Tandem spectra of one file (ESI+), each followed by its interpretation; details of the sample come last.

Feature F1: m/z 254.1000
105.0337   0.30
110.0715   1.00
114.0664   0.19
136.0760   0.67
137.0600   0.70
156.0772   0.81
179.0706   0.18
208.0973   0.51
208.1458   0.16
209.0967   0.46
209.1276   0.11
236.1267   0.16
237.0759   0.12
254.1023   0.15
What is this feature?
Ion formula C10H17NNaO5+; adduct and structure open. Another ion of the same compound would help confirm this. Eluted at 81 s.

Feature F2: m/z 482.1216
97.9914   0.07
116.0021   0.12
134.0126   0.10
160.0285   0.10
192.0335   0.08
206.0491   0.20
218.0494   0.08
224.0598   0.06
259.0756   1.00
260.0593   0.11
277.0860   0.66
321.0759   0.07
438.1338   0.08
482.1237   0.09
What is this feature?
Ranked ion formulas (unconfirmed): C21H25NO10P+ 0.47. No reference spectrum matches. Eluted at 86 s.

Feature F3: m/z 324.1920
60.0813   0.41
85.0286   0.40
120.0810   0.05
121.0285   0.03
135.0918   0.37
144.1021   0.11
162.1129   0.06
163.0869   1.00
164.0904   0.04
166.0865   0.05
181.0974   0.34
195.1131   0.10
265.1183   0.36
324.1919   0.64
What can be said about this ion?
Mass differences fit C3H9N to 265.1183. Peaks explained: 265.1183 C13H17N2O4+, 181.0974 C9H13N2O2+, 163.0869 C9H11N2O+, 135.0918 C8H11N2+, 85.0286 C4H5O2+, 60.0813 C3H10N+. Best ion formula, uncertain: C16H26N3O4+. Confidence 0.51. Eluted at 98 s.

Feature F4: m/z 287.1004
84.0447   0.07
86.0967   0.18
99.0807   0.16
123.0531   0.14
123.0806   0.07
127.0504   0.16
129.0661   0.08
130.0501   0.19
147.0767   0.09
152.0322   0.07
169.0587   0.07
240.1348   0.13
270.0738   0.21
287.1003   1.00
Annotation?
Mass differences fit NH3 to 270.0738. [M+Na]+ of C13H16N2O4; best candidate, uncertain: Phenylacetylglutamine, NC(=O)CCC(NC(=O)Cc1ccccc1)C(=O)O. Class: Carboxylic acids and derivatives. Confidence 0.64. Eluted at 83 s.
Structure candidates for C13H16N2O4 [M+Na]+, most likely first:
  Phenylacetylglutamine, NC(=O)CCC(NC(=O)Cc1ccccc1)C(=O)O (0.64)
  other (0.36)

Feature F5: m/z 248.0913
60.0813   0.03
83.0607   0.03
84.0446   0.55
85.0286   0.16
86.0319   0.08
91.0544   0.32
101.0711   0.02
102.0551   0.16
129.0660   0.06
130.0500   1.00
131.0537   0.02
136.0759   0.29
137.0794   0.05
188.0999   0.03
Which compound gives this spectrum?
Assigned ions: 136.0759 C8H10NO+, 130.0500 C5H8NO3+, 102.0551 C4H8NO2+, 91.0544 C7H7+, 85.0286 C4H5O2+, 84.0446 C4H6NO+. [M+H-H2O]+ of C13H15NO5; a weak lead is N-Phenylacetylglutamic acid, O=C(O)CCC(NC(=O)Cc1ccccc1)C(=O)O or something close to it. Class: Carboxylic acids and derivatives. Confidence 0.63. Eluted at 89 s.
Structure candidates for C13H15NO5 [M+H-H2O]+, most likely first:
  N-Phenylacetylglutamic acid, O=C(O)CCC(NC(=O)Cc1ccccc1)C(=O)O (0.45)
  other (0.55)

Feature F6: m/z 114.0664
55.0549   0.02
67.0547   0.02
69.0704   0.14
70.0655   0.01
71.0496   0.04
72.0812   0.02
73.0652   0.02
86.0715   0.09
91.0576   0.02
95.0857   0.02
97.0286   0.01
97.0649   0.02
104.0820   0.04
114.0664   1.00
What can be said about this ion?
Mass differences fit CO to 86.0715. Best ion formula, uncertain: C4H8N3O+. The call may need more than this one scan. Eluted at 85 s.

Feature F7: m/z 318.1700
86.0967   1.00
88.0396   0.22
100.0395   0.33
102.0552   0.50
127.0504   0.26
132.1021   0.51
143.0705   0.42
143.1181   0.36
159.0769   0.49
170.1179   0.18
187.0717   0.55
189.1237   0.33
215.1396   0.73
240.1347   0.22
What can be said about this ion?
Small ions: 102.0552 C4H8NO2+, 100.0395 C4H6NO2+, 86.0967 C5H12N+. Formula: undetermined. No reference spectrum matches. Eluted at 84 s.

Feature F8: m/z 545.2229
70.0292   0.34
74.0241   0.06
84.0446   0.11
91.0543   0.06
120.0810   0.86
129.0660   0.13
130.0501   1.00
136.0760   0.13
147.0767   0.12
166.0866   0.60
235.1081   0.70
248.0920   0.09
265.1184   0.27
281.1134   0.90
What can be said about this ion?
Small ions: 130.0501 C5H8NO3+, 120.0810 C8H10N+, 70.0292 C3H4NO+. Formula: undetermined. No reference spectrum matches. Eluted at 88 s.

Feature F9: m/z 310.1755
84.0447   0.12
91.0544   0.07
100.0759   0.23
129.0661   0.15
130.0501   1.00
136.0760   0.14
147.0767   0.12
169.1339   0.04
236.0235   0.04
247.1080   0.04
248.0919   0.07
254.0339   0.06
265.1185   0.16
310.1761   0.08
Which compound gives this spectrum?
Mass differences fit C2H7N to 265.1185. Main product ions: 265.1185 C13H17N2O4+, 130.0501 C5H8NO3+, 129.0661 C5H9N2O2+, 100.0759 C5H10NO+. Best ion formula, uncertain: C15H24N3O4+. Class: Carboxylic acids and derivatives. Confidence 0.89. Eluted at 83 s.

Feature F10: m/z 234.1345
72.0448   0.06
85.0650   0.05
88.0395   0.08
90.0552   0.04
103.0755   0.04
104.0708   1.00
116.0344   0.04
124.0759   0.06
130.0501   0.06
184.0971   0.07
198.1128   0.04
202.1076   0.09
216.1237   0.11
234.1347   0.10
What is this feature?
Mass differences fit H2O to 216.1237. Peaks explained: 216.1237 C10H18NO4+, 202.1076 C9H16NO4+, 104.0708 C4H10NO2+. [M+H]+ of C10H19NO5; best candidate, uncertain: Methyl pantothenate, COC(=O)CCNC(=O)C(O)C(C)(C)CO. Class: Carboxylic acids and derivatives. Confidence 0.65. Eluted at 91 s.
Structure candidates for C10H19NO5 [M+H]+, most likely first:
  Methyl pantothenate, COC(=O)CCNC(=O)C(O)C(C)(C)CO (0.65)
  other (0.35)

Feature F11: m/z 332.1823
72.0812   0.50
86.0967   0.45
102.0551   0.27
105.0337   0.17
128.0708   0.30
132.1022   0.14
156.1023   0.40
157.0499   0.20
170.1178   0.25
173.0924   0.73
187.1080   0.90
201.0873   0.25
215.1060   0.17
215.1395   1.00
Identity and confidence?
C14H26N3O6+; most likely C14H25N3O6 as [M+H]+. No structure assigned. Confidence 0.89. Eluted at 80 s.

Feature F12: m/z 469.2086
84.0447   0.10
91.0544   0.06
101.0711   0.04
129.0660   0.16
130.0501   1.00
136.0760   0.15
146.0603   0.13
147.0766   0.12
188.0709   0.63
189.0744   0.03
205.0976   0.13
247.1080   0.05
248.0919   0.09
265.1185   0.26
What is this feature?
Fragments: 265.1185 C13H17N2O4+, 205.0976 C11H13N2O2+, 188.0709 C11H10NO2+, 136.0760 C8H10NO+, 130.0501 C5H8NO3+, 129.0660 C5H9N2O2+. Best ion formula, uncertain: C24H29N4O6+. Class: Carboxylic acids and derivatives. Confidence 0.76. Eluted at 80 s.

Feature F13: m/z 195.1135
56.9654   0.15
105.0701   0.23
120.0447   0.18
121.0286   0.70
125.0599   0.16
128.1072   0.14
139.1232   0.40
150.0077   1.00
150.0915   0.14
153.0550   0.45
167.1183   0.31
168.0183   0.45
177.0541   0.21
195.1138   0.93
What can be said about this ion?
Mass differences fit CO to 167.1183, CH3NO to 150.0915. Main product ions: 139.1232 C8H15N2+, 121.0286 C7H5O2+. Best ion formula, uncertain: C10H15N2O2+. Confidence 0.53. Eluted at 81 s.

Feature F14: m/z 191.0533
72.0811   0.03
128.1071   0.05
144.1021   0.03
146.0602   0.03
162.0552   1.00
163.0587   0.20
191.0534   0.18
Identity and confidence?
C10H8NO3+; most likely C10H7NO3 as [M+H]+. No structure assigned. The selected precursor is its M+1 isotope peak. Confidence 0.91. Eluted at 82 s.

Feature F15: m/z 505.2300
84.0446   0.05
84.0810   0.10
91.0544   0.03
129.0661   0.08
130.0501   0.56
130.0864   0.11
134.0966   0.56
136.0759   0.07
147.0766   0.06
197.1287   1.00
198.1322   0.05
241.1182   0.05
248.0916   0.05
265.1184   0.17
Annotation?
Best ion formula, uncertain: C24H33N4O8+. This scan alone may not settle the call. Confidence 0.67. Eluted at 101 s.

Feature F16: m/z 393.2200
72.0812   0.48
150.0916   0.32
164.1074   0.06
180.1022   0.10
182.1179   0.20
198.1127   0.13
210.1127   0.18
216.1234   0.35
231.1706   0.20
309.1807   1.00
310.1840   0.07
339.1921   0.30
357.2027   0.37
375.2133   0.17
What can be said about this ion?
Small ions: 164.1074 C10H14NO+, 72.0812 C4H10N+. Formula: undetermined. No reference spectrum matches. Eluted at 91 s.

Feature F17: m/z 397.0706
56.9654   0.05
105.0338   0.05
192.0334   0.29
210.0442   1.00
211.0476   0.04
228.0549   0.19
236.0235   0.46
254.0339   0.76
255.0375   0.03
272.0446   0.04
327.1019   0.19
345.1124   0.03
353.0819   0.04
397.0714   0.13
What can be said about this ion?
Ranked ion formulas (unconfirmed): C16H17N2O8S+ 0.52. If right, neutral C16H16N2O8S, [M+H]+. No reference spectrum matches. Eluted at 84 s.

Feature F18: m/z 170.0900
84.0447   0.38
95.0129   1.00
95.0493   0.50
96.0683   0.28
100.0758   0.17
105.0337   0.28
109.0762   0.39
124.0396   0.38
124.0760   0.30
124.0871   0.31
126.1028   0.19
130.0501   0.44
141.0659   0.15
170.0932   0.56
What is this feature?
Formula: undetermined. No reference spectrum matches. Eluted at 87 s.

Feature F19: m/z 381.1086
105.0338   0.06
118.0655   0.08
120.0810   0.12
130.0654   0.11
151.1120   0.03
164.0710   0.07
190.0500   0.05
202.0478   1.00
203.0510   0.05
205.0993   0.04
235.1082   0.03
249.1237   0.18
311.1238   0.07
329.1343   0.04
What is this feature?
Small ions: 130.0654 C9H8N+, 120.0810 C8H10N+, 118.0655 C8H8N+. Formula: undetermined. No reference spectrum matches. Eluted at 82 s.

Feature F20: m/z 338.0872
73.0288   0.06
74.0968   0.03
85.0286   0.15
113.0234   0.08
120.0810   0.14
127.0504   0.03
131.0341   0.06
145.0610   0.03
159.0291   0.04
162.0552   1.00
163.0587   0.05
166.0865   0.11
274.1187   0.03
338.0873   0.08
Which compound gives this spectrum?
Mass differences fit C6H8O6 to 162.0552. C15H16NO8+; most likely C15H15NO8 as [M+H]+. No structure assigned. Class: Organooxygen compounds. Confidence 0.86. Eluted at 88 s.

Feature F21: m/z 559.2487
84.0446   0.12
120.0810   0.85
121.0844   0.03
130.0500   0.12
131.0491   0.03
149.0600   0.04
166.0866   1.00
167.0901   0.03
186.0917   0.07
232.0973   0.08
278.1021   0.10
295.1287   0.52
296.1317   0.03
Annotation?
Small ions: 130.0500 C5H8NO3+, 120.0810 C8H10N+, 84.0446 C4H6NO+. Formula: undetermined. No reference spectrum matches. Eluted at 97 s.

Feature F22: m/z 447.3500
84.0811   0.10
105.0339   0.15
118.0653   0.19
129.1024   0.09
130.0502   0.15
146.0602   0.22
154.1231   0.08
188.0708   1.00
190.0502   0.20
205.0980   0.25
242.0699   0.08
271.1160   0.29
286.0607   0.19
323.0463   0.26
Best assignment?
Small ions: 130.0502 C5H8NO3+, 118.0653 C8H8N+, 84.0811 C5H10N+. Formula: undetermined. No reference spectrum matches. Eluted at 80 s.

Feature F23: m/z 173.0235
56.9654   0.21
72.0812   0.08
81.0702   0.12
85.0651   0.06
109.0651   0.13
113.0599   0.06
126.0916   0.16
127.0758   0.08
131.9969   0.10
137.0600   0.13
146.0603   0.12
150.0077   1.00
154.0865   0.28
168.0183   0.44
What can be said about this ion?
Best ion formula, uncertain: C10H5O3+. May be an in-source fragment. Some main peaks are unassigned, so the spectrum may be mixed. Eluted at 81 s.

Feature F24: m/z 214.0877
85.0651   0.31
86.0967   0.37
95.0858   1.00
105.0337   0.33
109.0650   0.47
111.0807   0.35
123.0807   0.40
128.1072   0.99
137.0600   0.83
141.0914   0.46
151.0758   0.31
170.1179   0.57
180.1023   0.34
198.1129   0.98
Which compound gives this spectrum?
Formula: undetermined. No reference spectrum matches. Eluted at 84 s.

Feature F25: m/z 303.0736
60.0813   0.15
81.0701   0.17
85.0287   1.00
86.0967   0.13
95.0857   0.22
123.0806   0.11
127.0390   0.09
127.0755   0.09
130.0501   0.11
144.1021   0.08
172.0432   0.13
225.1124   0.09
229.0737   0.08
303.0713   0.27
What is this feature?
[M+K]+ of C13H16N2O4; best candidate, uncertain: Phenylacetylglutamine, NC(=O)CCC(NC(=O)Cc1ccccc1)C(=O)O. Another ion of the same compound would help confirm this. Confidence 0.63. Eluted at 85 s.

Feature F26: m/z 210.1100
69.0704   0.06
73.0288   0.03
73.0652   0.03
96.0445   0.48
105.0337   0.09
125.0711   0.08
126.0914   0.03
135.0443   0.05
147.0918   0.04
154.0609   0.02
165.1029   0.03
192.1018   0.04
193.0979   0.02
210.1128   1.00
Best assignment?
Fragments: 135.0443 C8H7O2+, 105.0337 C7H5O+, 96.0445 C5H6NO+, 69.0704 C5H9+. C11H16NO3+; most likely C11H15NO3 as [M+H]+. No structure assigned. Confidence 0.83. Eluted at 80 s.

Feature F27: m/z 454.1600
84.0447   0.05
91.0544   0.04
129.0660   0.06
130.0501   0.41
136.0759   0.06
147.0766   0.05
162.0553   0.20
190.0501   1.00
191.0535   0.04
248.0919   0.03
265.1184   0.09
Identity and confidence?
Best ion formula, uncertain: C18H29N3NaO7S+. Another ion of the same compound would help confirm this. Confidence 0.63. Eluted at 86 s.

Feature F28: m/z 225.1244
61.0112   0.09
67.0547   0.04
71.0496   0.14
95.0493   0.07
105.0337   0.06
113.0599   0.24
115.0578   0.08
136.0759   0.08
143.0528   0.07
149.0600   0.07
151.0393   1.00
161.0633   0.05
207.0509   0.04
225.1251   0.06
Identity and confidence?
C11H17N2O3+; most likely C11H16N2O3 as [M+H]+. No structure assigned. Confidence 0.77. Eluted at 80 s.

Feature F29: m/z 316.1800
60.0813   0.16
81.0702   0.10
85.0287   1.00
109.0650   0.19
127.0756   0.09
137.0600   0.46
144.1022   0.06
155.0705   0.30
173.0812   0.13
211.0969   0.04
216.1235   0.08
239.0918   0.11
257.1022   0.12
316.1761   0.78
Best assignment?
Small ions: 85.0287 C4H5O2+, 81.0702 C6H9+, 60.0813 C3H10N+. Formula: undetermined. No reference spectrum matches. Eluted at 101 s.

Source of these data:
Organism: Homo sapiens
MS platform: Q Exactive
Method: C18 positive ESI, Q Exactive
Material: urine
Clinical group: healthy
Extract: methanol
Project: Amerindians UrbanizationGradient
Keywords: feces, urine, skin, urban
